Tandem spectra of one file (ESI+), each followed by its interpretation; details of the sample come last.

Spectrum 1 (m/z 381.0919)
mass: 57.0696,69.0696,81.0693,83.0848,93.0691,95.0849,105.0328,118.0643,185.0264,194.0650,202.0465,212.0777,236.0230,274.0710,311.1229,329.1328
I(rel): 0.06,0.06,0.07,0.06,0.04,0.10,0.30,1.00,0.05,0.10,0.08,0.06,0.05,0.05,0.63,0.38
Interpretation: Fragments with one fitting formula: 118.0643 C8H8N+, 95.0849 C7H11+, 83.0848 C6H11+, 81.0693 C6H9+, 69.0696 C5H9+, 57.0696 C4H9+. No formula scored well. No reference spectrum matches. tR 7.8 min.

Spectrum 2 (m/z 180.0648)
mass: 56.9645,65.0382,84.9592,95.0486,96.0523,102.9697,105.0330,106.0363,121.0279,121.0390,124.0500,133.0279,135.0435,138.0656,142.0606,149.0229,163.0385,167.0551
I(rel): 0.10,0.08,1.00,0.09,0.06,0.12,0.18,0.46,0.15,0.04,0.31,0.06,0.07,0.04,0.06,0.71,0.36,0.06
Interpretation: Best ion formula, uncertain: C9H10NO3+. Some main peaks are unassigned, so the spectrum may be mixed. tR 7.8 min.

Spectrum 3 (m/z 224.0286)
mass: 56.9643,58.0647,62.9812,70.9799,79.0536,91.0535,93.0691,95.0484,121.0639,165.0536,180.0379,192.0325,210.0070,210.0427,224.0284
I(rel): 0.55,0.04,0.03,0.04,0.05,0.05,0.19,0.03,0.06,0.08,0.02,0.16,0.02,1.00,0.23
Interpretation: No formula scored well. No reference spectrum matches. tR 7.8 min.

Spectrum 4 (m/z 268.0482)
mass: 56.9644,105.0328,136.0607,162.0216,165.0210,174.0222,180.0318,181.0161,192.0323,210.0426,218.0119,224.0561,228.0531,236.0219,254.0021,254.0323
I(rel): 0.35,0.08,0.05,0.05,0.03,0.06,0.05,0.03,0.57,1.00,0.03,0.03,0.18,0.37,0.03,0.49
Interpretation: Likely calcium adduct ion: CaC10H14NO5+. tR 7.8 min.

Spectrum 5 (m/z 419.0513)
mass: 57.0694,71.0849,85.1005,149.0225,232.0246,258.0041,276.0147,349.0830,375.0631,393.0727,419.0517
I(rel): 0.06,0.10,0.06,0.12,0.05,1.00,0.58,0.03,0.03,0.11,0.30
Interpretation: Fragments with one fitting formula: 85.1005 C6H13+, 71.0849 C5H11+, 57.0694 C4H9+. Candidate ion formulas, none certain: C18H15N2O8S+ 0.08. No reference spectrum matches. tR 7.8 min.

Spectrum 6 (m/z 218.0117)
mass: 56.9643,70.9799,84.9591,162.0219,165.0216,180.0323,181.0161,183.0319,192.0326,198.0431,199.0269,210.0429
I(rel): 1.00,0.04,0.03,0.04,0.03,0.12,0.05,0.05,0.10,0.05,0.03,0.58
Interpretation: Likely calcium adduct ion: CaC9H8NO3+. tR 7.8 min.

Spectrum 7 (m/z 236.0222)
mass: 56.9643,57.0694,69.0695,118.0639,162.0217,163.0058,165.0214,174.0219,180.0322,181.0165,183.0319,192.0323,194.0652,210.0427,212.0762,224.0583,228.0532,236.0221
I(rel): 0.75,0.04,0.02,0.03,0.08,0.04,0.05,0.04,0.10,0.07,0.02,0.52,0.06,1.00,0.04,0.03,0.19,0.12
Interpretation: Likely calcium adduct ion: CaC9H10NO4+. tR 7.8 min.

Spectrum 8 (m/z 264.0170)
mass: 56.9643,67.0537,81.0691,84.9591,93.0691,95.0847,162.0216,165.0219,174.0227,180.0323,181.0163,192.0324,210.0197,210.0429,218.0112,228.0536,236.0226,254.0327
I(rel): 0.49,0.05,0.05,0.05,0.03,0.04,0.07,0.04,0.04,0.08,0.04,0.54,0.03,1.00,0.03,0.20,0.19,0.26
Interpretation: Likely calcium adduct ion: CaC10H10NO5+. tR 7.8 min.

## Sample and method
Organism: Homo sapiens
Mass spectrometer: Orbitrap Fusion Lumos
Extract: cold ethanol protein precipitation
Method: C18 HSS T3, positive mode
Material: plasma (NIST SRM 1950)
Dataset: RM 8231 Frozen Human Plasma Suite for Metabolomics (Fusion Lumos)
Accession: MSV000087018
